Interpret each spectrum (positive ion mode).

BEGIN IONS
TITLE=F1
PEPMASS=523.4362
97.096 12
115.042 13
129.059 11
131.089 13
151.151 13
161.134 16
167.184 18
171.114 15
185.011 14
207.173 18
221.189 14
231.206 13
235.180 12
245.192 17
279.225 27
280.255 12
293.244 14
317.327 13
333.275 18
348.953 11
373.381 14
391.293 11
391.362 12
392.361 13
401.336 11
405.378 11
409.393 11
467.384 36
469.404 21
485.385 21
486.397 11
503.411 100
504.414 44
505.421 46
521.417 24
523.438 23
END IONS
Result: Tentative composition C32H59O5+. This ion alone may not settle the call. It comes off at 5.6 min.

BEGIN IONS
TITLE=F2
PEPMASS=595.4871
97.100 3
123.115 3
135.117 3
139.114 4
149.133 5 C11H17+
165.128 4
185.118 9 C10H17O3+
203.128 6 C10H19O4+
263.241 5
277.221 5
279.233 22 C18H31O2+
280.238 4
281.251 5
295.229 4
297.241 6 C18H33O3+
299.263 3
375.364 5 C26H47O+
391.359 16 C26H47O2+
399.330 3
405.378 15
406.377 8
417.339 5
435.350 19 C27H47O4+
436.353 5
463.380 6 C29H51O4+
541.463 6 C36H61O3+
559.471 33 C36H63O4+
560.477 11
561.485 6
577.486 44 C36H65O5+
578.484 16
579.500 15
580.502 4
592.461 8
593.475 100
595.484 11
END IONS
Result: Tentative composition C36H67O6+. Confidence 0.76. It comes off at 5.8 min.

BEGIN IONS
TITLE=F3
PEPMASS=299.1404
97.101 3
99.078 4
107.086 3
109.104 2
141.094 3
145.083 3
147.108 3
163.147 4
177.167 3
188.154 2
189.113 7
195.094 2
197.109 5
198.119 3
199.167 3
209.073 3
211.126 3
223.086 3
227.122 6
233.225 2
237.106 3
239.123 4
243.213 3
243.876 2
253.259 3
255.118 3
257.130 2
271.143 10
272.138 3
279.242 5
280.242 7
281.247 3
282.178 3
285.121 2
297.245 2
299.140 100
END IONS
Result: The ion is C17H19N2O3+. A better scan would help confirm this. It comes off at 5.8 min.

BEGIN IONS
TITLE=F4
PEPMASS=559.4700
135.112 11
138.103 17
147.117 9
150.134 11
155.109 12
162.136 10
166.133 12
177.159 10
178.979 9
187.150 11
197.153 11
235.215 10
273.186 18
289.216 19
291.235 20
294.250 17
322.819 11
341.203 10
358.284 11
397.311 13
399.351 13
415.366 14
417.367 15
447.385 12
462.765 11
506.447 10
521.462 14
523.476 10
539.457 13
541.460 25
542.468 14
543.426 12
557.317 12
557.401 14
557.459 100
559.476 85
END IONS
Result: Tentative composition C36H63O4+. A better scan would help confirm this. It comes off at 5.7 min.

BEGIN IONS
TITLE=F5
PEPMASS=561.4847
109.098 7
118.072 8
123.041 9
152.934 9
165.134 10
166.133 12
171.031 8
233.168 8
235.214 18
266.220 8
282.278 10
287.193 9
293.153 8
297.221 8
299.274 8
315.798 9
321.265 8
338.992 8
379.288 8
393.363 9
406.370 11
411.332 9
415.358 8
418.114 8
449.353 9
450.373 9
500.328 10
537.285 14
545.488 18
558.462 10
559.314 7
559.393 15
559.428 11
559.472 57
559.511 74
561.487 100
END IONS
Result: Tentative composition C36H65O4+. A better scan would help confirm this. It comes off at 6.0 min.

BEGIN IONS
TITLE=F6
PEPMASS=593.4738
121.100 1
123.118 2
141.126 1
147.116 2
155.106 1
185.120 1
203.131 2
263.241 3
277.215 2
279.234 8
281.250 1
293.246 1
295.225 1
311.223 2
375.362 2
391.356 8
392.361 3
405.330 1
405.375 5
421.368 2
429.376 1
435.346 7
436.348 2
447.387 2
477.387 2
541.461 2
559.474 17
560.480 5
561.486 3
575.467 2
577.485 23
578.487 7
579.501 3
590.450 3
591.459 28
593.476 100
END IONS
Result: The ion is C36H65O6+. A better scan would help confirm this. It comes off at 5.8 min.

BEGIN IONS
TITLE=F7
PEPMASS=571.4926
83.084 5 C6H11+
97.101 9 C7H13+
107.085 5 C8H11+
111.116 17 C8H15+
119.082 8
125.097 7 C8H13O+
141.126 12 C9H17O+
151.148 7 C11H19+
165.128 8 C11H17O+
171.140 6 C10H19O2+
173.117 6 C9H17O3+
179.144 8 C12H19O+
187.134 5 C10H19O3+
189.168 6
193.160 13 C13H21O+
199.171 7 C12H23O2+
243.220 6
245.229 14 C18H29+
253.258 5
255.230 10 C16H31O2+
263.237 22 C18H31O+
279.233 40 C18H31O2+
280.240 7
281.248 100 C18H33O2+
282.253 14
297.243 18 C18H33O3+
299.258 94 C18H35O3+
300.258 12
317.276 9
413.343 5
425.341 6
551.458 7
552.469 6
555.445 9
557.452 9
569.420 29
END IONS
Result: C34H67O6+; most likely C34H66O6 as [M+H]+. No structure assigned. Confidence 0.78. It comes off at 5.7 min.

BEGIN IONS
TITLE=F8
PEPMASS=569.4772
95.082 10
125.098 9 C8H13O+
149.135 9
155.101 8
161.132 12 C12H17+
171.106 6
175.093 9
217.201 10
219.173 7 C15H23O+
255.231 9 C16H31O2+
261.215 8
277.216 9 C18H29O2+
279.232 100 C18H31O2+
280.240 13
281.298 10
297.243 22 C18H33O3+
299.308 8
310.309 12
311.314 9
312.297 7
327.331 8
328.343 8
405.374 11 C27H49O2+
439.324 7
440.345 7
503.297 9
521.315 8
527.340 7
532.455 15
533.455 10 C34H61O4+
549.465 16
550.447 13
551.482 8
555.438 10
566.448 12
567.407 28
END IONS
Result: Tentative composition C34H65O6+. A better scan would help confirm this. Confidence 0.70. It comes off at 5.6 min.

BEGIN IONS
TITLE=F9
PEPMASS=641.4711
87.043 3 C4H7O2+
124.087 2
137.007 2 C3H5O6+
195.007 2
205.019 2
237.098 2
247.132 3 C15H19O3+
250.053 4
259.101 2
271.054 2
299.153 2
324.385 3
331.175 3
337.165 2
341.254 2
355.324 2
359.211 4
360.225 5
361.234 54 C22H33O4+
362.237 8
379.242 2
386.219 2
391.190 2
519.337 2
562.361 2
571.515 2
597.425 2
599.567 2
618.385 2
624.391 2
638.153 3
638.453 2
639.307 3
639.404 6
639.458 32
641.471 100 precursor
END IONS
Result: Tentative composition C40H65O6+. A better scan would help confirm this. Confidence 0.67. It comes off at 5.9 min.

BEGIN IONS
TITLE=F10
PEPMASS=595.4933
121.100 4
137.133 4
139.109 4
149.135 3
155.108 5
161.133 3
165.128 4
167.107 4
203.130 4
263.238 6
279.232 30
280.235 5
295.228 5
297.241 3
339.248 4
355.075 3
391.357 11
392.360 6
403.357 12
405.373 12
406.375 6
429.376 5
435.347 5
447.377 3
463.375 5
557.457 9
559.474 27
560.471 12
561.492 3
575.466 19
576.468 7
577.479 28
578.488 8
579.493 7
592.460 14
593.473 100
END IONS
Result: Tentative composition C36H67O6+. It comes off at 5.7 min.

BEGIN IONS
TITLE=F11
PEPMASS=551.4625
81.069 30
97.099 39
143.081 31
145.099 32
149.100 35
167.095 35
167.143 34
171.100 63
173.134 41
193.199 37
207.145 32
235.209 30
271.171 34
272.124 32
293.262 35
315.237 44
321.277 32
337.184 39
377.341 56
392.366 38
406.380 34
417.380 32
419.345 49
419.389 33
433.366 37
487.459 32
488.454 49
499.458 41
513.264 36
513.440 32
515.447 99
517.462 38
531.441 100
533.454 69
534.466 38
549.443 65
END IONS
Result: Tentative composition C34H63O5+. A better scan would help confirm this. It comes off at 5.8 min.

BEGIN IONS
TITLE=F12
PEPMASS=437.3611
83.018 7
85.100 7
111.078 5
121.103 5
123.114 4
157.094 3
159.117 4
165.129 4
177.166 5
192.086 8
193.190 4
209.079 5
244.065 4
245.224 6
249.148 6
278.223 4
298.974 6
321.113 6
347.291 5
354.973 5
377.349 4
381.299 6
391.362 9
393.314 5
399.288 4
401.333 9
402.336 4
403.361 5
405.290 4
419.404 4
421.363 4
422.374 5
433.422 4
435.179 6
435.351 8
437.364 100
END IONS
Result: Tentative composition C27H49O4+. A better scan would help confirm this. It comes off at 5.7 min.

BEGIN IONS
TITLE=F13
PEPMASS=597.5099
97.100 25 C7H13+
141.131 18
165.129 22 C11H17O+
185.120 16
203.126 18 C10H19O4+
246.227 20
263.236 29 C18H31O+
279.236 59
280.240 18
281.251 67 C18H33O2+
282.248 22
297.243 18 C18H33O3+
299.256 80 C18H35O3+
375.362 22 C26H47O+
391.356 27 C26H47O2+
401.339 16
403.357 31
405.373 47 C27H49O2+
406.377 36
419.351 25
421.367 16 C27H49O3+
435.345 28
449.364 20
463.379 23
541.465 21
559.470 90
560.479 30
561.486 56 C36H65O4+
562.493 24
577.484 100
578.490 48
579.498 82 C36H67O5+
580.505 39
594.477 56
595.430 27
595.495 18
END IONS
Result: Tentative composition C36H69O6+. A better scan would help confirm this. Confidence 0.71. It comes off at 5.9 min.

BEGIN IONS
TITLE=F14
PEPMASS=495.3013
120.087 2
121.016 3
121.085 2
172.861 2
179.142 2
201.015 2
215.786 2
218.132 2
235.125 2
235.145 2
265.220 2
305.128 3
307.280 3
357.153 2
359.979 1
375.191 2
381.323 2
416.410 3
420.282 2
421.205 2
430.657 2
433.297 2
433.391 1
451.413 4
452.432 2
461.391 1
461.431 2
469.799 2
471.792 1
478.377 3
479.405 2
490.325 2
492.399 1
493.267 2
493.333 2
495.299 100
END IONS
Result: Tentative composition C29H45NaO3P+. This ion alone may not settle the call. It comes off at 5.9 min.

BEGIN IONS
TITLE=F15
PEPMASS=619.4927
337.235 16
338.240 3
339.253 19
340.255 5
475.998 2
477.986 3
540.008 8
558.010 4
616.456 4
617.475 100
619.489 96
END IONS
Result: Tentative composition C36H68NaO6+. This ion alone may not settle the call. It comes off at 5.9 min.

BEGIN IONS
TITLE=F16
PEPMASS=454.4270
113.130 7
119.912 8
133.113 7
161.132 6 C12H17+
166.123 50 C10H16NO+
167.119 15
184.137 26
186.141 6
186.940 6
191.110 10
237.108 11
237.262 7
243.760 9
268.302 11 C18H38N+
269.314 6
270.322 16
271.327 5
272.301 5
272.800 7
301.144 7
304.016 6
314.817 6
355.256 5
389.375 7 C27H49O+
390.448 8
391.790 5
411.375 6
413.262 16
417.377 14
435.385 7
436.415 100 C28H54NO2+
436.965 7
437.415 27
438.418 9
452.378 11
454.422 57 precursor
END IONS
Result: Tentative composition C28H56NO3+. Confidence 0.83. It comes off at 5.9 min.

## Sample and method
Sample origin: Homo sapiens
Acquired on: maXis
Study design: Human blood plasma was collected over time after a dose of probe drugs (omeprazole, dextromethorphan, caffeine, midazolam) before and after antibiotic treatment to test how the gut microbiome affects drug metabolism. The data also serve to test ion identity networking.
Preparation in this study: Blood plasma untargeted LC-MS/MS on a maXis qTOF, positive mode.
Time: 030 min after dosing
Clinical group: before antibiotics
Method: LC-MS/MS positive mode maXis
Treatment: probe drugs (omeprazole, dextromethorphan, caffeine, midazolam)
Material: blood plasma
Data set: INN - Drug Metabolism Blood
MassIVE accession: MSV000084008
